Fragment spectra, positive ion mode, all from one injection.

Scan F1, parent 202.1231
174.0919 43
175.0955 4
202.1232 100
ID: Tentatively 6-ethoxy-2,4-dimethylquinoline, CCOc1ccc2nc(C)cc(C)c2c1 (C13H15NO, [M+H]+). Likely class: Quinolines and derivatives. Estimated probability 0.67. Retention time: 501 s.
Possible structures for C13H15NO [M+H]+ (probability): 6-ethoxy-2,4-dimethylquinoline, CCOc1ccc2nc(C)cc(C)c2c1 (67%) | not listed (33%)
Peaks: 202.1232 = C13H16NO+ (precursor) | 174.0919 = C11H12NO+

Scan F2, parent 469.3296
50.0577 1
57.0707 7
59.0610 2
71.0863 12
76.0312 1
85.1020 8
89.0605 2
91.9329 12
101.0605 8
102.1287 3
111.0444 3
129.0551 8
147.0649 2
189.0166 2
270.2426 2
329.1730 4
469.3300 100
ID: Tentative composition C28H46NaO4+. This ion alone may not settle the call. Estimated probability 0.68. Retention time: 496 s.
Peaks: 469.3300 = C28H46NaO4+ (precursor) | 329.1730 = C18H26NaO4+ | 189.0166 = C8H6NaO4+ | 147.0649 = C6H11O4+ | 129.0551 = C6H9O3+ | 111.0444 = C6H7O2+ | 101.0605 = C5H9O2+ | 85.1020 = C6H13+ | 76.0312 = C6H4+• | 71.0863 = C5H11+ | 57.0707 = C4H9+

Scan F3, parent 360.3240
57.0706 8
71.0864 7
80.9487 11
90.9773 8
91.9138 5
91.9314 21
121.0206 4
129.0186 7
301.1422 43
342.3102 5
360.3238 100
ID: Tentative composition C22H43NNaO+. This ion alone may not settle the call. Retention time: 501 s.

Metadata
Source: Homo sapiens
Acquired on: Q-Exactive
Preparation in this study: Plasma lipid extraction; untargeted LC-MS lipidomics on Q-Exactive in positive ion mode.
Material: plasma
Clinical group: early-stage lung cancer
Method: positive mode LC-MS, Q-Exactive
Data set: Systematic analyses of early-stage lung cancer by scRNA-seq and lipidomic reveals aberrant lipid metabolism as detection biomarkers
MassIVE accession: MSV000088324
